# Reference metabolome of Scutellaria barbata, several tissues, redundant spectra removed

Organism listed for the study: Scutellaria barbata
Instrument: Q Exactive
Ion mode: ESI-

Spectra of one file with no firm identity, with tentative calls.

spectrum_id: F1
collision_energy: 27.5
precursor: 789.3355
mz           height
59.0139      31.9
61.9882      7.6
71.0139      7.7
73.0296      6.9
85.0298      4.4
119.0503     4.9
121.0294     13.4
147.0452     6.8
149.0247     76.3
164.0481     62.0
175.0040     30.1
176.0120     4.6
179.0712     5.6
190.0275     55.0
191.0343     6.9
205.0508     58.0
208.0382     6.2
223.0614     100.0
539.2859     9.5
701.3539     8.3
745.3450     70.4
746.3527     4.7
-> Precursor loses CO2 to 745.3450. By mass alone: 73.0296 C3H5O2-, 71.0139 C3H3O2-, 59.0139 C2H3O2-.

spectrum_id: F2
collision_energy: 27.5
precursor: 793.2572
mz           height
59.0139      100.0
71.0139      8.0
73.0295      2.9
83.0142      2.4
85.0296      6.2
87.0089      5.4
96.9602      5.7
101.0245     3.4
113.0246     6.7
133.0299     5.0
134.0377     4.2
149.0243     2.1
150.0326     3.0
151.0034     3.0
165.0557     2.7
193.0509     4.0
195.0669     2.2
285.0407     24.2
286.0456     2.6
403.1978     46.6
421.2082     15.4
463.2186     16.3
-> Tentative composition C37H45O19-. (p = 0.60).
Peak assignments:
- 59.0139 C2H3O2-
- 71.0139 C3H3O2-
- 85.0296 C4H5O2-
- 87.0089 C3H3O3-
- 113.0246 C5H5O3-
- 133.0299 C8H5O2-
- 193.0509 C10H9O4-
- 285.0407 C15H9O6-
- 403.1978 C19H31O9-
- 421.2082 C19H33O10-
- 463.2186 C21H35O11-

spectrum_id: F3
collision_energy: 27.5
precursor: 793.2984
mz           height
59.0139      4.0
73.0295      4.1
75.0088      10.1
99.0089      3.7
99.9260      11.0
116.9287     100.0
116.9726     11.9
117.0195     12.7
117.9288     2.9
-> By mass alone: 117.0195 C4H5O4-, 75.0088 C2H3O3-.

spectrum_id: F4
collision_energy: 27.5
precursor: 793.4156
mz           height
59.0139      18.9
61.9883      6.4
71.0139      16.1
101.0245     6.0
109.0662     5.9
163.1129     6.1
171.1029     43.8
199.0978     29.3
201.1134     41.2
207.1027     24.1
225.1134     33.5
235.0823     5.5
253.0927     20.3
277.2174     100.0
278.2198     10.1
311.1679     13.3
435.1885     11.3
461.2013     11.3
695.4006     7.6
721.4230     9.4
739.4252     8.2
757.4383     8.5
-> By mass alone: 171.1029 C9H15O3-, 163.1129 C11H15O-, 109.0662 C7H9O-, 101.0245 C4H5O3-, 71.0139 C3H3O2-, 59.0139 C2H3O2-.

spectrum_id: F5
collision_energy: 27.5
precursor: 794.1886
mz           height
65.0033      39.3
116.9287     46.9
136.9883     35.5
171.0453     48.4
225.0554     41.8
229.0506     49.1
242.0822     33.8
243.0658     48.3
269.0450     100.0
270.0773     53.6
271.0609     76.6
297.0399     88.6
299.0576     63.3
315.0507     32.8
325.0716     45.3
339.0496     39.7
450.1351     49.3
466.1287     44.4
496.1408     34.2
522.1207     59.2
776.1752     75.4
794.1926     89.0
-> No confident match or formula.

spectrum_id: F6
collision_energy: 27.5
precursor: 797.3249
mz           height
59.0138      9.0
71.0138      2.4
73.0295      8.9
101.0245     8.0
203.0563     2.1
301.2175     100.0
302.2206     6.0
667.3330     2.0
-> By mass alone: 101.0245 C4H5O3-, 73.0295 C3H5O2-, 59.0138 C2H3O2-.

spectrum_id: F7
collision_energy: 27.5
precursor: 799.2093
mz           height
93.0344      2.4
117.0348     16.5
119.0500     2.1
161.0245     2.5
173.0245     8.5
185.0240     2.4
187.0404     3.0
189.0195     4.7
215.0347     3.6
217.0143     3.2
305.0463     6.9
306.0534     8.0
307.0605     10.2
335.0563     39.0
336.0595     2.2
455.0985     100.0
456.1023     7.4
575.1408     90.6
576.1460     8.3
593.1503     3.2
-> [M-H]- of C38H40O19; a weak lead is COc1cc(C=CC(=O)OC2C(c3c(O)c(C4OC(CO)C(O)C(O)C4O)c4oc(-c5ccc(O)cc5)cc(=O)c4c3O)OC(CO)C(O)C2O)cc(OC)c1O or something close to it. Likely class: Flavonoids. (p = 0.52).
Peak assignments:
- 117.0348 C8H5O-
- 307.0605 C18H11O5-
- 335.0563 C19H11O6-
- 455.0985 C23H19O10-
- 575.1408 C27H27O14-
Structure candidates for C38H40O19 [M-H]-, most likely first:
- 0.12 COc1cc(C=CC(=O)OC2C(c3c(O)c(C4OC(CO)C(O)C(O)C4O)c4oc(-c5ccc(O)cc5)cc(=O)c4c3O)OC(CO)C(O)C2O)cc(OC)c1O
- 0.09 COc1cc(C=CC(=O)OC2C(c3c(O)c(C4OC(CO)C(O)C(O)C4O)c(O)c4c(=O)cc(-c5ccc(O)cc5)oc34)OC(CO)C(O)C2O)cc(OC)c1O
- 0.79 none of these

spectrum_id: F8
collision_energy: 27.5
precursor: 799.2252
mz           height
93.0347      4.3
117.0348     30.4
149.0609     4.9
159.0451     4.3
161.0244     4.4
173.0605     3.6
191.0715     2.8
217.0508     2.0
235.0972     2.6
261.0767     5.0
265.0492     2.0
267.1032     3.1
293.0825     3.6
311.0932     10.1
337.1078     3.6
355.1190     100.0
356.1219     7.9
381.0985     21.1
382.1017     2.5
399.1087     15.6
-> Tentative composition C42H39O16-. (p = 0.89).
Peak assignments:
- 93.0347 C6H5O-
- 117.0348 C8H5O-
- 149.0609 C9H9O2-
- 159.0451 C10H7O2-
- 161.0244 C9H5O3-
- 261.0767 C14H13O5-
- 311.0932 C18H15O5-
- 355.1190 C20H19O6-
- 381.0985 C21H17O7-
- 399.1087 C21H19O8-

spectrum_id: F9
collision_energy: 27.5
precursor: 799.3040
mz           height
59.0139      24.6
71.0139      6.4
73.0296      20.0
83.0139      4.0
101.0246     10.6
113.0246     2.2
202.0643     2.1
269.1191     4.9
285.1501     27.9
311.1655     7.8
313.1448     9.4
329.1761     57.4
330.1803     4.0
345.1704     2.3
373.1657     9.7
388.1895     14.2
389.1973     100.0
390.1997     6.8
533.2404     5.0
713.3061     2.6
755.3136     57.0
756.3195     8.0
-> Tentative composition C37H51O19-. (p = 0.63).
Peak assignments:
- 59.0139 C2H3O2-
- 71.0139 C3H3O2-
- 73.0296 C3H5O2-
- 83.0139 C4H3O2-
- 101.0246 C4H5O3-
- 269.1191 C17H17O3-
- 285.1501 C18H21O3-
- 311.1655 C20H23O3-
- 313.1448 C19H21O4-
- 329.1761 C20H25O4-
- 373.1657 C21H25O6-
- 388.1895 C22H28O6-•
- 389.1973 C22H29O6-
- 533.2404 C28H37O10-
- 755.3136 C36H51O17- (loss of CO2)

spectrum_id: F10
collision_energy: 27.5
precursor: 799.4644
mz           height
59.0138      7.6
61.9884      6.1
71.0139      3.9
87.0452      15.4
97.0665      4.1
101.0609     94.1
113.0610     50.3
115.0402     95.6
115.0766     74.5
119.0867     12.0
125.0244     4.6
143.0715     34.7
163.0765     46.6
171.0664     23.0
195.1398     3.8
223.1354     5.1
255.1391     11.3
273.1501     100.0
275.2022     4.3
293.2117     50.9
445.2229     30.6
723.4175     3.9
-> By mass alone: 143.0715 C7H11O3-, 119.0867 C9H11-, 115.0766 C6H11O2-, 115.0402 C5H7O3-, 113.0610 C6H9O2-, 101.0609 C5H9O2-, 87.0452 C4H7O2-, 59.0138 C2H3O2-.

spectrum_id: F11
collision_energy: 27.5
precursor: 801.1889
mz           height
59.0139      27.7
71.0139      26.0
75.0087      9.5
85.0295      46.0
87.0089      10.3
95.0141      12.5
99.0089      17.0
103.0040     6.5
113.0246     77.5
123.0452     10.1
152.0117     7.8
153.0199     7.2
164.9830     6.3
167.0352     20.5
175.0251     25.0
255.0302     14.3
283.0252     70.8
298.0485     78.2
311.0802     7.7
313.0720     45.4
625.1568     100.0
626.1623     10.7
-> Likely formula C37H38O20 ([M-H]-, ion C37H37O20-). (p = 0.75).
Peak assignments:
- 59.0139 C2H3O2-
- 71.0139 C3H3O2-
- 75.0087 C2H3O3-
- 85.0295 C4H5O2-
- 87.0089 C3H3O3-
- 95.0141 C5H3O2-
- 99.0089 C4H3O3-
- 103.0040 C3H3O4-
- 113.0246 C5H5O3-
- 123.0452 C7H7O2-
- 153.0199 C7H5O4-
- 167.0352 C8H7O4-
- 175.0251 C6H7O6-
- 298.0485 C16H10O6-•
- 313.0720 C17H13O6-
- 625.1568 C31H29O14-

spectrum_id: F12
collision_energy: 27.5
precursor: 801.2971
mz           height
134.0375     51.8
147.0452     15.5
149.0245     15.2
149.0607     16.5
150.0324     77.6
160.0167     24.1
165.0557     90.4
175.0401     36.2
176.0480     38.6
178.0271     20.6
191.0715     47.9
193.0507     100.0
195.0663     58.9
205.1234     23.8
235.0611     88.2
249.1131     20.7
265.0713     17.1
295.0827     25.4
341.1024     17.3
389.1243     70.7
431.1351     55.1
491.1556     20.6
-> Tentative composition C40H49O17-. (p = 0.60).
Peak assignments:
- 134.0375 C8H6O2-•
- 147.0452 C9H7O2-
- 149.0245 C8H5O3-
- 149.0607 C9H9O2-
- 150.0324 C8H6O3-•
- 165.0557 C9H9O3-
- 175.0401 C10H7O3-
- 176.0480 C10H8O3-•
- 178.0271 C9H6O4-•
- 191.0715 C11H11O3-
- 193.0507 C10H9O4-
- 195.0663 C10H11O4-
- 205.1234 C13H17O2-
- 235.0611 C12H11O5-
- 249.1131 C14H17O4-
- 265.0713 C13H13O6-
- 295.0827 C14H15O7-
- 341.1024 C19H17O6-
- 389.1243 C20H21O8-
- 431.1351 C22H23O9-
- 491.1556 C24H27O11-

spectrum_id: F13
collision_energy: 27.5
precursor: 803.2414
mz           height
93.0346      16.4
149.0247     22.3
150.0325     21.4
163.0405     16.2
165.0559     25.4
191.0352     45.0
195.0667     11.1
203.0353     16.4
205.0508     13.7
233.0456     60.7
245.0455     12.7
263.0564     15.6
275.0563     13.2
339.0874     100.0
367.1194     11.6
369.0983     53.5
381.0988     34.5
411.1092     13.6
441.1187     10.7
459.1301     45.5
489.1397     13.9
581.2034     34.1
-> Tentative composition C38H43O19-. (p = 0.58).
Peak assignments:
- 93.0346 C6H5O-
- 149.0247 C8H5O3-
- 150.0325 C8H6O3-•
- 163.0405 C9H7O3-
- 165.0559 C9H9O3-
- 191.0352 C10H7O4-
- 195.0667 C10H11O4-
- 203.0353 C11H7O4-
- 205.0508 C11H9O4-
- 233.0456 C12H9O5-
- 245.0455 C13H9O5-
- 263.0564 C13H11O6-
- 275.0563 C14H11O6-
- 339.0874 C19H15O6-
- 367.1194 C21H19O6-
- 369.0983 C20H17O7-
- 381.0988 C21H17O7-
- 411.1092 C22H19O8-
- 441.1187 C23H21O9-
- 459.1301 C23H23O10-
- 489.1397 C24H25O11-
- 581.2034 C31H33O11-

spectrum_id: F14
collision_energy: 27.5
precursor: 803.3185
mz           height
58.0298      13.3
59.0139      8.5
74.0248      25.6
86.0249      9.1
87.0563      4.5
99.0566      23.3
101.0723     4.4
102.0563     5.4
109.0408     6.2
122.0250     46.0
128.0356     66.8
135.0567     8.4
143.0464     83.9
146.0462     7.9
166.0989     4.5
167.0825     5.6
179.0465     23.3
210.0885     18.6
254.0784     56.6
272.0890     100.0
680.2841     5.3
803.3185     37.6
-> By mass alone: 167.0825 C8H11N2O2-, 146.0462 C5H8NO4-, 143.0464 C5H7N2O3-, 128.0356 C5H6NO3-, 109.0408 C5H5N2O-, 102.0563 C4H8NO2-, 99.0566 C4H7N2O-, 86.0249 C3H4NO2-, 74.0248 C2H4NO2-, 59.0139 C2H3O2-, 58.0298 C2H4NO-.

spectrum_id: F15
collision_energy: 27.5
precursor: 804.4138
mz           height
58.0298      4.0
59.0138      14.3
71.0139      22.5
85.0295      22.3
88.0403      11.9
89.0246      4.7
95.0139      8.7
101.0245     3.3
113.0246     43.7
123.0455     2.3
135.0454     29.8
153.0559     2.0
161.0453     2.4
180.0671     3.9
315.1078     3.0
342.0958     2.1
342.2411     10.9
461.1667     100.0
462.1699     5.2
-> By mass alone: 113.0246 C5H5O3-, 95.0139 C5H3O2-, 88.0403 C3H6NO2-, 85.0295 C4H5O2-, 71.0139 C3H3O2-, 59.0138 C2H3O2-.
